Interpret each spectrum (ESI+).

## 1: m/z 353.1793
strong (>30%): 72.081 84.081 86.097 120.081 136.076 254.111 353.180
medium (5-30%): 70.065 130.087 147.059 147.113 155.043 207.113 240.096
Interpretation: C14H26N4NaO5+; most likely C14H26N4O5 as [M+Na]+. No structure assigned. Another ion of the same compound would help confirm this. Estimated probability 0.77. Elutes at 0.7 min.
Peaks: 353.180 precursor; 254.111 C9H17N3NaO4+ (C5H9NO lost); 240.096 C8H15N3NaO4+; 207.113 C11H15N2O2+; 155.043 C4H8N2NaO3+; 147.113 C6H15N2O2+; 136.076 C8H10NO+; 130.087 C6H12NO2+; 120.081 C8H10N+; 86.097 C5H12N+; 84.081 C5H10N+; 72.081 C4H10N+; 70.065 C4H8N+

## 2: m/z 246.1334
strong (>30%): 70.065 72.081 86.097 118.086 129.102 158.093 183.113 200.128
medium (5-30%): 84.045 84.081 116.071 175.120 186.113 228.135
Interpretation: C11H20NO5+; most likely C11H19NO5 as [M+H]+. No structure assigned. Class: Carboxylic acids and derivatives. Estimated probability 0.79. Elutes at 0.4 min.
Peaks: 200.128 C10H18NO3+ (CH2O2 lost); 186.113 C9H16NO3+ (C2H4O2 lost); 118.086 C5H12NO2+; 116.071 C5H10NO2+; 86.097 C5H12N+; 84.081 C5H10N+; 84.045 C4H6NO+; 72.081 C4H10N+; 70.065 C4H8N+

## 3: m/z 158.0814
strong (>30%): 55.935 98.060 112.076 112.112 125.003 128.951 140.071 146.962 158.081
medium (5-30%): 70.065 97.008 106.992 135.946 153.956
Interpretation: [M+H]+ of C7H11NO3, probably N-acetylproline, CC(=O)N1CCCC1C(=O)O. Much of the strong signal is not assigned to this ion. Elutes at 0.5 min.

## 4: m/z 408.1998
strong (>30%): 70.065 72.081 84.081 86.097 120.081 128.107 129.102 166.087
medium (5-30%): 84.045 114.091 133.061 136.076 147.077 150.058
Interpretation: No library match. No confident formula. Fragments with one fitting formula: 147.077 C5H11N2O3+, 136.076 C8H10NO+, 128.107 C7H14NO+, 120.081 C8H10N+, 114.091 C6H12NO+, 86.097 C5H12N+, 84.081 C5H10N+, 84.045 C4H6NO+, 72.081 C4H10N+, 70.065 C4H8N+. Often a marker: 136.076 (tyrosine immonium), 120.081 (phenylalanine immonium), 86.097 (leucine or isoleucine immonium); isomers are possible. Elutes at 0.5 min.

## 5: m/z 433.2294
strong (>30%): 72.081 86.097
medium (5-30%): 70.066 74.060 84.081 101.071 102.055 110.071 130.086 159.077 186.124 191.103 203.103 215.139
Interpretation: Ion formula probably C18H33N4O8+. Estimated probability 0.69. Elutes at 0.9 min.
Peaks: 215.139 C10H19N2O3+; 203.103 C8H15N2O4+; 191.103 C7H15N2O4+; 186.124 C8H16N3O2+; 159.077 C6H11N2O3+; 130.086 C6H12NO2+; 110.071 C5H8N3+; 102.055 C4H8NO2+; 101.071 C4H9N2O+; 86.097 C5H12N+; 84.081 C5H10N+; 74.060 C3H8NO+; 72.081 C4H10N+; 70.066 C4H8N+

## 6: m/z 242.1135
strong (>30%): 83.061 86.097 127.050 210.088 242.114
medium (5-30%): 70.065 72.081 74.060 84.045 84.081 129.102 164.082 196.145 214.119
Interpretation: Ion formula probably C10H16N3O4+. Estimated probability 0.70. Elutes at 0.5 min.
Ranked candidates for C10H15N3O4 [M+H]+: COCCC(=O)NC(Cc1cnc[nH]1)C(=O)O: 0.49; not listed: 0.51
Peaks: 242.114 precursor; 214.119 C9H16N3O3+ (CO lost); 210.088 C9H12N3O3+ (CH4O lost); 164.082 C8H10N3O+ (C2H6O3 lost); 129.102 C6H13N2O+; 127.050 C5H7N2O2+; 86.097 C5H12N+; 84.081 C5H10N+; 84.045 C4H6NO+; 83.061 C4H7N2+; 74.060 C3H8NO+; 72.081 C4H10N+; 70.065 C4H8N+

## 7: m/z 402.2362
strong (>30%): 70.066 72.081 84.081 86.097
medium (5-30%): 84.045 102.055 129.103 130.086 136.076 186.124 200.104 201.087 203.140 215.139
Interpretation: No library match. No confident formula. Fragments with one fitting formula: 136.076 C8H10NO+, 130.086 C6H12NO2+, 129.103 C6H13N2O+, 102.055 C4H8NO2+, 86.097 C5H12N+, 84.081 C5H10N+, 84.045 C4H6NO+, 72.081 C4H10N+, 70.066 C4H8N+. Often a marker: 86.097 (leucine or isoleucine immonium), 84.081 (lysine or pipecolate immonium), 70.066 (proline immonium); isomers are possible. Elutes at 0.7 min.

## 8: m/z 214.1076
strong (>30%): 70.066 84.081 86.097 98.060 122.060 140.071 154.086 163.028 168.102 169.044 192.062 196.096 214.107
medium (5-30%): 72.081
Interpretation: C10H16NO4+; most likely C10H15NO4 as [M+H]+. No structure assigned. Estimated probability 0.83. Elutes at 1.1 min.
Ranked candidates for C10H15NO4 [M+H]+: kainic acid, C=C(C)C1CNC(C(=O)O)C1CC(=O)O: 0.07; 1-(3-oxopentanoyl)pyrrolidine-2-carboxylic acid, CCC(=O)CC(=O)N1CCCC1C(=O)O: 0.03; not listed: 0.90
Peaks: 214.107 precursor; 196.096 C10H14NO3+ (H2O lost); 168.102 C9H14NO2+ (CH2O2 lost); 154.086 C8H12NO2+ (C2H4O2 lost); 140.071 C7H10NO2+ (C3H6O2 lost); 122.060 C7H8NO+ (C3H8O3 lost); 98.060 C5H8NO+; 86.097 C5H12N+; 84.081 C5H10N+; 72.081 C4H10N+; 70.066 C4H8N+

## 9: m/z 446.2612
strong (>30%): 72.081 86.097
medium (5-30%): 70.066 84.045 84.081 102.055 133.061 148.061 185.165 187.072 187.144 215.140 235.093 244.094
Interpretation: C19H36N5O7+; most likely C19H35N5O7 as [M+H]+. No structure assigned. A better scan would help confirm this. Estimated probability 0.86. Elutes at 0.7 min.
Peaks: 235.093 C8H15N2O6+; 215.140 C10H19N2O3+; 187.144 C9H19N2O2+; 187.072 C7H11N2O4+; 185.165 C10H21N2O+; 148.061 C5H10NO4+; 133.061 C4H9N2O3+; 102.055 C4H8NO2+; 86.097 C5H12N+; 84.081 C5H10N+; 84.045 C4H6NO+; 72.081 C4H10N+; 70.066 C4H8N+

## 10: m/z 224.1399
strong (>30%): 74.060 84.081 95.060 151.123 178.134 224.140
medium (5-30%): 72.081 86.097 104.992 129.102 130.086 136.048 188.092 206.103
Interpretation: C11H18N3O2+; most likely C11H17N3O2 as [M+H]+. No structure assigned. Estimated probability 0.75. Elutes at 0.3 min.
Ranked candidates for C11H17N3O2 [M+H]+: CC(C)CC1NC(C(=O)O)Cc2[nH]cnc21: 0.35; 2-(cyclopentylamino)-3-(1H-imidazol-5-yl)propanoic acid, O=C(O)C(Cc1cnc[nH]1)NC1CCCC1: 0.03; CCCCC1NC(C(=O)O)Cc2[nH]cnc21 (in silico): 0.03; not listed: 0.59
Peaks: 224.140 precursor; 178.134 C10H16N3+ (CH2O2 lost); 151.123 C9H15N2+ (C2H3NO2 lost); 130.086 C6H12NO2+ (C5H6N2 lost); 129.102 C6H13N2O+ (C5H5NO lost); 95.060 C5H7N2+; 86.097 C5H12N+; 84.081 C5H10N+; 74.060 C3H8NO+; 72.081 C4H10N+

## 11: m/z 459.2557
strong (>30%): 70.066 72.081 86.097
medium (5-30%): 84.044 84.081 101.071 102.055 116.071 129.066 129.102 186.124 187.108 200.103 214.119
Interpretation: C19H35N6O7+; most likely C19H34N6O7 as [M+H]+. No structure assigned. A better scan would help confirm this. Estimated probability 0.91. Elutes at 0.9 min.
Peaks: 214.119 C9H16N3O3+; 200.103 C8H14N3O3+; 187.108 C8H15N2O3+; 186.124 C8H16N3O2+; 129.102 C6H13N2O+; 129.066 C5H9N2O2+; 116.071 C5H10NO2+; 102.055 C4H8NO2+; 101.071 C4H9N2O+; 86.097 C5H12N+; 84.081 C5H10N+; 84.044 C4H6NO+; 72.081 C4H10N+; 70.066 C4H8N+

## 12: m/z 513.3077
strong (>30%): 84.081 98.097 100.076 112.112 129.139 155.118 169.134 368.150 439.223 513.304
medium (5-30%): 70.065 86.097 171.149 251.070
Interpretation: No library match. No confident formula. Fragments with one fitting formula: 171.149 C9H19N2O+, 169.134 C9H17N2O+, 155.118 C8H15N2O+, 129.139 C7H17N2+, 112.112 C7H14N+, 100.076 C5H10NO+, 98.097 C6H12N+, 86.097 C5H12N+, 84.081 C5H10N+, 70.065 C4H8N+. Often a marker: 86.097 (leucine or isoleucine immonium), 84.081 (lysine or pipecolate immonium), 70.065 (proline immonium); isomers are possible. Elutes at 0.6 min.

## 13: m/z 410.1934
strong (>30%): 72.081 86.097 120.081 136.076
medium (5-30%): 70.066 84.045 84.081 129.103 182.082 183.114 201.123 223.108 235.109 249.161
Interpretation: Ion formula probably C19H28N3O7+. A better scan would help confirm this. Estimated probability 0.67. Elutes at 1.0 min.
Ranked candidates for C19H27N3O7 [M+H]+: Val-Glu-Tyr, CC(C)C(N)C(=O)NC(CCC(=O)O)C(=O)NC(Cc1ccc(O)cc1)C(=O)O: 0.30; Glu-Val-Tyr, CC(C)C(NC(=O)C(N)CCC(=O)O)C(=O)NC(Cc1ccc(O)cc1)C(=O)O: 0.05; not listed: 0.65
Peaks: 249.161 C14H21N2O2+; 235.109 C12H15N2O3+; 223.108 C11H15N2O3+; 201.123 C9H17N2O3+; 183.114 C9H15N2O2+; 182.082 C9H12NO3+; 136.076 C8H10NO+; 129.103 C6H13N2O+; 120.081 C8H10N+; 86.097 C5H12N+; 84.081 C5H10N+; 84.045 C4H6NO+; 72.081 C4H10N+; 70.066 C4H8N+

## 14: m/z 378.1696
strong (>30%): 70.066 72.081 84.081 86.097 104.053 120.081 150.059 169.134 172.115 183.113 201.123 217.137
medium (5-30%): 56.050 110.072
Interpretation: [M+H]+ of C15H27N3O6S; a weak lead is Glu-Val-Met, CSCCC(NC(=O)C(NC(=O)C(N)CCC(=O)O)C(C)C)C(=O)O or something close to it. Estimated probability 0.53. Elutes at 0.8 min.
Ranked candidates for C15H27N3O6S [M+H]+: Glu-Val-Met, CSCCC(NC(=O)C(NC(=O)C(N)CCC(=O)O)C(C)C)C(=O)O: 0.53; not listed: 0.47
Peaks: 217.137 C10H21N2OS+; 201.123 C9H17N2O3+; 183.113 C9H15N2O2+; 172.115 C9H18NS+; 169.134 C9H17N2O+; 150.059 C5H12NO2S+; 120.081 C8H10N+; 110.072 C5H8N3+; 104.053 C4H10NS+; 86.097 C5H12N+; 84.081 C5H10N+; 72.081 C4H10N+; 70.066 C4H8N+; 56.050 C3H6N+

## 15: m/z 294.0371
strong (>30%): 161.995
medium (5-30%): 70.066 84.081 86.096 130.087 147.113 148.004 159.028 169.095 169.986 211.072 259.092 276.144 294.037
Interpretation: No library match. No confident formula. Neutral losses: C5H8O4 to 161.995. Fragments with one fitting formula: 130.087 C6H12NO2+, 86.096 C5H12N+, 84.081 C5H10N+, 70.066 C4H8N+. Often a marker: 84.081 (lysine or pipecolate immonium); isomers are possible. Elutes at 0.3 min.

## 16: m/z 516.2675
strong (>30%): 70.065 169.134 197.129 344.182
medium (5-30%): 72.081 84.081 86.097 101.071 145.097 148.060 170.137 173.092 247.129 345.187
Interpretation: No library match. No confident formula. Fragments with one fitting formula: 145.097 C6H13N2O2+, 101.071 C4H9N2O+, 86.097 C5H12N+, 84.081 C5H10N+, 72.081 C4H10N+, 70.065 C4H8N+. Often a marker: 70.065 (proline immonium); isomers are possible. Elutes at 0.5 min.

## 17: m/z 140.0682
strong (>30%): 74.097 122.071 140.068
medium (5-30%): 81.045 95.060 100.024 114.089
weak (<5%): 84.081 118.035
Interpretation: Ion formula probably C5H11NNaO2+. Possibly formed in the source. Much of the strong signal is not assigned to this ion. Elutes at 0.2 min.

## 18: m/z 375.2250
strong (>30%): 72.081 84.081 86.097 129.102 130.086 147.113 201.124
medium (5-30%): 84.045 130.050 133.061 147.077 183.113 200.140 260.197
Interpretation: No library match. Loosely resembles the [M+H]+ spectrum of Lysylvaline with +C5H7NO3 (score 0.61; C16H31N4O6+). Formula candidates: C16H31N4O6+ (score 0.13, explains 100%). Fragments with one fitting formula: 147.113 C6H15N2O2+, 147.077 C5H11N2O3+, 130.086 C6H12NO2+, 130.050 C5H8NO3+, 129.102 C6H13N2O+, 86.097 C5H12N+, 84.081 C5H10N+, 84.045 C4H6NO+, 72.081 C4H10N+. Often a marker: 86.097 (leucine or isoleucine immonium), 84.081 (lysine or pipecolate immonium), 84.045 (glutamate or glutamine fragment); isomers are possible. Elutes at 0.4 min.

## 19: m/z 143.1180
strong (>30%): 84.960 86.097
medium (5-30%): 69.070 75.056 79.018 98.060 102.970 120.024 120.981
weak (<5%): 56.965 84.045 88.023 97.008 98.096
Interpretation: Ion formula probably C7H15N2O+. Much of the strong signal is not assigned to this ion. Elutes at 0.5 min.

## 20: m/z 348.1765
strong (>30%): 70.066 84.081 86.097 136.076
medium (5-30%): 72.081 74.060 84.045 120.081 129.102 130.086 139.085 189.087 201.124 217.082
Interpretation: [M+H]+ of C14H25N3O7; a weak lead is Ser-Leu-Glu, CC(C)CC(NC(=O)C(N)CO)C(=O)NC(CCC(=O)O)C(=O)O or something close to it. Estimated probability 0.51. Elutes at 1.0 min.
Peaks: 217.082 C8H13N2O5+; 201.124 C9H17N2O3+; 189.087 C7H13N2O4+; 136.076 C8H10NO+; 130.086 C6H12NO2+; 129.102 C6H13N2O+; 120.081 C8H10N+; 86.097 C5H12N+; 84.081 C5H10N+; 84.045 C4H6NO+; 74.060 C3H8NO+; 72.081 C4H10N+; 70.066 C4H8N+

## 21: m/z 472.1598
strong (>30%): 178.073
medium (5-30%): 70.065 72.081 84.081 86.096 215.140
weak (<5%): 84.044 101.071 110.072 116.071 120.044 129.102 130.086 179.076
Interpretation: Tentatively 10-Formyldihydrofolate, Nc1nc2c(c(=O)[nH]1)N=C(CN(C=O)c1ccc(C(=O)NC(CCC(=O)O)C(=O)O)cc1)CN2 (C20H21N7O7, [M+H]+). Class: Carboxylic acids and derivatives. Estimated probability 0.67. Elutes at 1.0 min.
Ranked candidates for C20H21N7O7 [M+H]+: 10-Formyldihydrofolate, Nc1nc2c(c(=O)[nH]1)N=C(CN(C=O)c1ccc(C(=O)NC(CCC(=O)O)C(=O)O)cc1)CN2: 0.67; Nc1nc2c(c(=O)[nH]1)N=C(CNc1ccc(C(=O)NC(CCC(=O)OC=O)C(=O)O)cc1)CN2: 0.07; Nc1nc2c(c(=O)[nH]1)N(C=O)C(CNc1ccc(C(=O)NC(CCC(=O)O)C(=O)O)cc1)C=N2: 0.05; Nc1nc2c(c(=O)[nH]1)N=C(CNc1ccc(C(=O)N(C=O)C(CCC(=O)O)C(=O)O)cc1)CN2: 0.04; not listed: 0.17
Peaks: 178.073 C7H8N5O+; 86.096 C5H12N+; 84.081 C5H10N+; 84.044 C4H6NO+; 72.081 C4H10N+; 70.065 C4H8N+

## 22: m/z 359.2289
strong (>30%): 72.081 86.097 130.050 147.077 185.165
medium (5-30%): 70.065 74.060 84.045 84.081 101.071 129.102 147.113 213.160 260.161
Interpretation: C16H31N4O5+; most likely C16H30N4O5 as [M+H]+. No structure assigned. Class: Polypeptides. Estimated probability 0.97. Elutes at 0.5 min.
Ranked candidates for C16H30N4O5 [M+H]+: Val-Leu-Gln, CC(C)CC(NC(=O)C(N)C(C)C)C(=O)NC(CCC(N)=O)C(=O)O: 0.21; Val-Ile-Gln, CCC(C)C(NC(=O)C(N)C(C)C)C(=O)NC(CCC(N)=O)C(=O)O: 0.12; not listed: 0.67
Peaks: 260.161 C11H22N3O4+ (C5H9NO lost); 213.160 C11H21N2O2+; 185.165 C10H21N2O+; 147.113 C6H15N2O2+; 147.077 C5H11N2O3+; 130.050 C5H8NO3+; 129.102 C6H13N2O+; 101.071 C4H9N2O+; 86.097 C5H12N+; 84.081 C5H10N+; 84.045 C4H6NO+; 74.060 C3H8NO+; 72.081 C4H10N+; 70.065 C4H8N+

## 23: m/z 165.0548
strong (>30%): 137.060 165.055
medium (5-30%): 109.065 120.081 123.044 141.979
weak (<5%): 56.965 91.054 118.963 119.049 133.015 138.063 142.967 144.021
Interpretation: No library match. Formula candidates: C9H9O3+ (score 0.91, explains 55%). Assuming C9H9O3+: fragments: 137.060 C8H9O2+, 123.044 C7H7O2+, 119.049 C8H7O+, 109.065 C7H9O+. Neutral losses: CO to 137.060, C2H2O to 123.044. Elutes at 1.1 min.

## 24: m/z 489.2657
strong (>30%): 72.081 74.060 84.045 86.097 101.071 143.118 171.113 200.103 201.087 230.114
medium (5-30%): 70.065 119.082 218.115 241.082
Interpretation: C20H37N6O8+; most likely C20H36N6O8 as [M+H]+. No structure assigned. Estimated probability 0.77. Elutes at 0.7 min.
Peaks: 230.114 C9H16N3O4+; 201.087 C8H13N2O4+; 200.103 C8H14N3O3+; 171.113 C8H15N2O2+; 143.118 C7H15N2O+; 119.082 C4H11N2O2+; 101.071 C4H9N2O+; 86.097 C5H12N+; 84.045 C4H6NO+; 74.060 C3H8NO+; 72.081 C4H10N+; 70.065 C4H8N+

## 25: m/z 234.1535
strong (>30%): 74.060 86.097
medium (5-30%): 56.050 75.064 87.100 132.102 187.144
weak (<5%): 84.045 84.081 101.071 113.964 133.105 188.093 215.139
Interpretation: C10H21N2O4+; most likely C10H20N2O4 as [M+H]+. No structure assigned. Class: Carboxylic acids and derivatives. The selected precursor is its M+1 isotope peak. Estimated probability 0.90. Elutes at 0.6 min.

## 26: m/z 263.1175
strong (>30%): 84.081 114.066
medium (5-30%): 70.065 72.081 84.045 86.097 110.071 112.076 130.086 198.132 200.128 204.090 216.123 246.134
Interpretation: [M+H]+ of C9H18N4O3S; probably CSCCC(NC(=O)CN(C)C(=N)N)C(=O)O or a near isomer. Estimated probability 0.73. Elutes at 0.5 min.
Ranked candidates for C9H18N4O3S [M+H]+: CSCCC(NC(=O)CN(C)C(=N)N)C(=O)O: 0.73; not listed: 0.27
Peaks: 130.086 C6H12NO2+; 114.066 C4H8N3O+; 112.076 C6H10NO+; 110.071 C5H8N3+; 86.097 C5H12N+; 84.081 C5H10N+; 84.045 C4H6NO+; 72.081 C4H10N+; 70.065 C4H8N+

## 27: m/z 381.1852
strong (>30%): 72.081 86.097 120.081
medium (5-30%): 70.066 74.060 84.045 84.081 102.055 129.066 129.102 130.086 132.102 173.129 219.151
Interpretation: C15H29N2O9+; most likely C15H28N2O9 as [M+H]+. No structure assigned. A better scan would help confirm this. Estimated probability 0.86. Elutes at 1.1 min.
Peaks: 173.129 C8H17N2O2+; 132.102 C6H14NO2+; 130.086 C6H12NO2+; 129.102 C6H13N2O+; 129.066 C5H9N2O2+; 120.081 C8H10N+; 102.055 C4H8NO2+; 86.097 C5H12N+; 84.081 C5H10N+; 84.045 C4H6NO+; 74.060 C3H8NO+; 72.081 C4H10N+; 70.066 C4H8N+

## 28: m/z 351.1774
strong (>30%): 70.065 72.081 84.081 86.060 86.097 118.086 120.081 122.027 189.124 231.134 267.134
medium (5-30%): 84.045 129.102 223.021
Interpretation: C14H27N2O8+; most likely C14H26N2O8 as [M+H]+. No structure assigned. Class: Carboxylic acids and derivatives. Estimated probability 0.87. Elutes at 0.5 min.
Peaks: 267.134 C13H19N2O4+ (CH8O4 lost); 231.134 C10H19N2O4+; 189.124 C8H17N2O3+; 129.102 C6H13N2O+; 120.081 C8H10N+; 118.086 C5H12NO2+; 86.097 C5H12N+; 86.060 C4H8NO+; 84.081 C5H10N+; 84.045 C4H6NO+; 72.081 C4H10N+; 70.065 C4H8N+

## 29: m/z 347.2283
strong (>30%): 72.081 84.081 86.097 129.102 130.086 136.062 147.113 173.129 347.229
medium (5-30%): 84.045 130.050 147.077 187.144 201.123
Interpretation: [M+H]+ of C15H30N4O5; a weak lead is serylisoleucyllysine, CCC(C)C(NC(=O)C(N)CO)C(=O)NC(CCCCN)C(=O)O or something close to it. Estimated probability 0.52. Elutes at 0.3 min.
Ranked candidates for C15H30N4O5 [M+H]+: isoleucylseryllysine, CCC(C)C(N)C(=O)NC(CO)C(=O)NC(CCCCN)C(=O)O: 0.13; Leu-Ser-Lys, CC(C)CC(N)C(=O)NC(CO)C(=O)NC(CCCCN)C(=O)O: 0.09; serylisoleucyllysine, CCC(C)C(NC(=O)C(N)CO)C(=O)NC(CCCCN)C(=O)O: 0.06; serylleucyllysine, CC(C)CC(NC(=O)C(N)CO)C(=O)NC(CCCCN)C(=O)O: 0.05; not listed: 0.67
Peaks: 347.229 precursor; 201.123 C9H17N2O3+; 187.144 C9H19N2O2+; 173.129 C8H17N2O2+; 147.113 C6H15N2O2+; 147.077 C5H11N2O3+; 130.086 C6H12NO2+; 130.050 C5H8NO3+; 129.102 C6H13N2O+; 86.097 C5H12N+; 84.081 C5H10N+; 84.045 C4H6NO+; 72.081 C4H10N+
